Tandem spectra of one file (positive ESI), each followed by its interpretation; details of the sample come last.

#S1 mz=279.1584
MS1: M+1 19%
57.070; 5 [C4H9+]
71.085; 6 [C5H11+]
149.023; 100 [C8H5O3+]
Interpretation: [M+H]+ of C16H22O4; best candidate, uncertain: MEHP, CCCCC(CC)COC(=O)c1ccccc1C(=O)O. Likely class: Benzene and substituted derivatives. RT = 25.3 min Energy setting: 30.
Chance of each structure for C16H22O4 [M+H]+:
- 0.66 MEHP, CCCCC(CC)COC(=O)c1ccccc1C(=O)O
- 0.04 Octyl hydrogen phthalate, CCCCCCCCOC(=O)c1ccccc1C(=O)O
- 0.30 something else

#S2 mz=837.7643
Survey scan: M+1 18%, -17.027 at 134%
67.054; 28 [C5H7+]
69.070; 39 [C5H9+]
71.085; 17 [C5H11+]
81.070; 46 [C6H9+]
82.073; 18
83.085; 46 [C6H11+]
95.085; 51 [C7H11+]
96.088; 24
97.101; 35 [C7H13+]
109.101; 30 [C8H13+]
111.117; 14 [C8H15+]
121.101; 25 [C9H13+]
123.116; 18 [C9H15+]
135.117; 29 [C10H15+]
136.120; 13
137.132; 13 [C10H17+]
548.472; 24
549.474; 52 [C34H63NO4+•]
550.480; 44 [C34H64NO4+]
564.504; 47
565.509; 100
566.511; 79 [C35H68NO4+]
Interpretation: Ion formula C51H101N2O6+; adduct and structure open. This ion alone may not settle the call. RT = 25.0 min Energy setting: 30.

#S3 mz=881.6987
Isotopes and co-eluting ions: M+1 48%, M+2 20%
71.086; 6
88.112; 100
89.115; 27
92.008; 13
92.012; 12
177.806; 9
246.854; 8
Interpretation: Ion formula C54H98KO6+; adduct and structure open. This ion alone may not settle the call. Much of the strong signal is not assigned to this ion. RT = 25.1 min Energy setting: 30.

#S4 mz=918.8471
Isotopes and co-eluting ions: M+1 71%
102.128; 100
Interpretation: Best ion formula, uncertain: C58H112NO6+. Likely class: Glycerolipids. RT = 25.0 min Energy setting: 30.

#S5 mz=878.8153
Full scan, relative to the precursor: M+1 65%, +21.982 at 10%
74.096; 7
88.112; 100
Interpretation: Best ion formula, uncertain: C55H108NO6+. This scan alone may not settle the call. RT = 25.2 min Energy setting: 30.

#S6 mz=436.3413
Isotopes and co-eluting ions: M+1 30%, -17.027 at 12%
57.070; 10 [C4H9+]
71.085; 14 [C5H11+]
92.010; 10
149.023; 100 [C8H5O3+]
167.033; 13 [C8H7O4+]
Interpretation: C26H46NO4+; most likely C26H42O4 as [M+NH4]+. No structure assigned. Likely class: Benzene and substituted derivatives. RT = 25.3 min Energy setting: 30.
Chance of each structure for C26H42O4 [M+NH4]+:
- 0.11 Dinonyl phthalate, CCCCCCCCCOC(=O)c1ccccc1C(=O)OCCCCCCCCC
- 0.05 Octyl decyl phthalate, CCCCCCCCCCOC(=O)c1ccccc1C(=O)OCCCCCCCC
- 0.04 1-O-heptyl 2-O-undecyl benzene-1,2-dicarboxylate, CCCCCCCCCCCOC(=O)c1ccccc1C(=O)OCCCCCCC
- 0.03 bis(2-ethylheptyl) benzene-1,2-dicarboxylate, CCCCCC(CC)COC(=O)c1ccccc1C(=O)OCC(CC)CCCCC
- 0.77 something else

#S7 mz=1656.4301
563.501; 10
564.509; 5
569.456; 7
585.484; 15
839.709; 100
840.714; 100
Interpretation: Best ion formula, uncertain: C104H192NaO12+. This ion alone may not settle the call. Much of the strong signal is not assigned to this ion. RT = 25.0 min Energy setting: 30.

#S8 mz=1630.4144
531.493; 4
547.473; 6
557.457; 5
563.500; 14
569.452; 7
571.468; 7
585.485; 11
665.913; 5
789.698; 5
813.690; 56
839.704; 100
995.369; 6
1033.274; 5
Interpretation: Best ion formula, uncertain: C104H189O12+. This ion alone may not settle the call. Much of the strong signal is not assigned to this ion. RT = 25.0 min Energy setting: 30.

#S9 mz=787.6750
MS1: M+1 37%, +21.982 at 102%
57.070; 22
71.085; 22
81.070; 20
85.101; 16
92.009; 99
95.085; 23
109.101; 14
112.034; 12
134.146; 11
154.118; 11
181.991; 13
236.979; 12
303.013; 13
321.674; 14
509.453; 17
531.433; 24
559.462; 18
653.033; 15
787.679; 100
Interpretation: Ion formula C48H92NaO6+; adduct and structure open. This ion alone may not settle the call. RT = 25.2 min Energy setting: 30.

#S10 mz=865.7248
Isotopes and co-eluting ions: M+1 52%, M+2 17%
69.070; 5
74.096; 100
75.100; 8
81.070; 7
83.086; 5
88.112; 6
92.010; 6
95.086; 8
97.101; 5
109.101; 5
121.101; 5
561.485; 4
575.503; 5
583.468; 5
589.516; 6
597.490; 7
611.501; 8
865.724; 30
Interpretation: Best ion formula, uncertain: C54H98NaO6+. Much of the strong signal is not assigned to this ion. RT = 25.0 min Energy setting: 30.

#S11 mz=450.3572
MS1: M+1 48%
60.081; 100 [C3H10N+]
92.010; 8
149.023; 7 [C8H5O3+]
Interpretation: Ion formula C27H48NO4+; adduct and structure open. This scan alone may not settle the call. RT = 25.1 min Energy setting: 30.

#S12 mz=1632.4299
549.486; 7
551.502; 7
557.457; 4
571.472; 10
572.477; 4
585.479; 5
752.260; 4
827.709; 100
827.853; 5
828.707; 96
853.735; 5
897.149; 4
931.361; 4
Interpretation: Ion formula C102H192NaO12+; adduct and structure open. This ion alone may not settle the call. Much of the strong signal is not assigned to this ion. RT = 25.3 min Energy setting: 30.

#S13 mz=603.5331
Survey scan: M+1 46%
55.054; 53 [C4H7+]
57.070; 21 [C4H9+]
67.054; 55 [C5H7+]
69.070; 80 [C5H9+]
71.085; 20 [C5H11+]
81.070; 81 [C6H9+]
83.085; 69 [C6H11+]
92.008; 77
92.013; 33
95.085; 100 [C7H11+]
97.101; 59 [C7H13+]
109.101; 51 [C8H13+]
121.101; 70 [C9H13+]
135.117; 42 [C10H15+]
149.133; 23 [C11H17+]
196.233; 22
224.867; 24
291.138; 23
412.071; 21
525.174; 24
538.182; 22
603.531; 83 [precursor]
Interpretation: C39H71O4+; most likely C39H72O5 as [M+H-H2O]+. No structure assigned. Likely class: Glycerolipids. RT = 25.4 min Energy setting: 30.

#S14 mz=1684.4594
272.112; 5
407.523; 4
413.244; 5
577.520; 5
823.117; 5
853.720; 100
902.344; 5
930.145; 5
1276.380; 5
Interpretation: Best ion formula, uncertain: C106H196NaO12+. This ion alone may not settle the call. Much of the strong signal is not assigned to this ion. RT = 25.3 min Energy setting: 30.

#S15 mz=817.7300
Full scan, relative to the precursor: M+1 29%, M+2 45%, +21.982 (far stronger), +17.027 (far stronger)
57.070; 13 [C4H9+]
65.068; 13
67.054; 18 [C5H7+]
69.070; 27 [C5H9+]
71.086; 19 [C5H11+]
81.070; 45 [C6H9+]
83.086; 30 [C6H11+]
85.101; 23 [C6H13+]
92.005; 35
92.012; 100
95.086; 52 [C7H11+]
97.101; 28 [C7H13+]
109.101; 32 [C8H13+]
121.101; 26 [C9H13+]
123.117; 14 [C9H15+]
135.117; 27 [C10H15+]
341.233; 16
549.491; 19
561.483; 22
563.499; 47
589.148; 17
698.657; 17 [C47H86O3+•]
Interpretation: Best ion formula, uncertain: C52H97O6+. RT = 25.1 min Energy setting: 30.

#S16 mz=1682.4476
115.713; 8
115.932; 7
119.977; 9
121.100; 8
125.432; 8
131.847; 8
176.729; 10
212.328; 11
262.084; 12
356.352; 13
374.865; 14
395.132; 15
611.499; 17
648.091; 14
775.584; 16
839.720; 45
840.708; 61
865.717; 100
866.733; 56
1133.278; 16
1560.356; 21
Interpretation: Best ion formula, uncertain: C108H193O12+. This ion alone may not settle the call. Much of the strong signal is not assigned to this ion. RT = 25.0 min Energy setting: 30.

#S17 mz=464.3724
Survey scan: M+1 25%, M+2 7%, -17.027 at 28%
74.096; 100 [C4H12N+]
Interpretation: Best ion formula, uncertain: C28H50NO4+. RT = 25.3 min Energy setting: 30.

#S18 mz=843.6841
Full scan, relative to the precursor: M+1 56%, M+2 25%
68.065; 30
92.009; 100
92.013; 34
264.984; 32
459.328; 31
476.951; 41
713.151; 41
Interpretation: Best ion formula, uncertain: C51H96KO6+. This ion alone may not settle the call. Much of the strong signal is not assigned to this ion. RT = 25.3 min Energy setting: 30.

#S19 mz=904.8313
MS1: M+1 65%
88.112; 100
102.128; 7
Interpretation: Best ion formula, uncertain: C57H110NO6+. Likely class: Glycerolipids. RT = 25.0 min Energy setting: 30.

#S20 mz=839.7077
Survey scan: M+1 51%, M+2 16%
67.054; 11 [C5H7+]
69.070; 14 [C5H9+]
71.086; 7 [C5H11+]
81.070; 17 [C6H9+]
83.085; 16 [C6H11+]
85.101; 6 [C6H13+]
92.008; 7
95.085; 20 [C7H11+]
97.101; 9 [C7H13+]
109.101; 10 [C8H13+]
121.101; 9 [C9H13+]
135.117; 8 [C10H15+]
535.474; 6
549.492; 9
561.487; 9 [C36H65O4+]
563.502; 18 [C36H67O4+]
571.469; 11 [C35H64NaO4+]
575.500; 6 [C35H68NaO4+]
583.472; 13
585.482; 18 [C36H66NaO4+]
597.488; 6
839.703; 100 [precursor]
Interpretation: Best ion formula, uncertain: C52H96NaO6+. RT = 25.1 min Energy setting: 30.

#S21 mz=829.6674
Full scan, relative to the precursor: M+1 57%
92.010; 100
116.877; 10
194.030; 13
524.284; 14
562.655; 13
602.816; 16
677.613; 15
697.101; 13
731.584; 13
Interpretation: Best ion formula, uncertain: C50H94KO6+. This ion alone may not settle the call. RT = 25.2 min Energy setting: 30.

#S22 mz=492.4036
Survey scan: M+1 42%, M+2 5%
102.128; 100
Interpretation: Best ion formula, uncertain: C30H54NO4+. RT = 25.3 min Energy setting: 30.

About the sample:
Organism: Mus musculus
Instrument: Thermo Q Exactive Orbitrap
Genotype: wild type
Time: 96 h
Treatment: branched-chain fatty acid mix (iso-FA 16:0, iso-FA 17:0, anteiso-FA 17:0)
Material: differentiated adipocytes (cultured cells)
Strain: 3T3-L1
Dose: 100 uM
Study: Quantifying acyl-chain diversity in isobaric compound lipids containing monomethyl branched-chain fatty acids
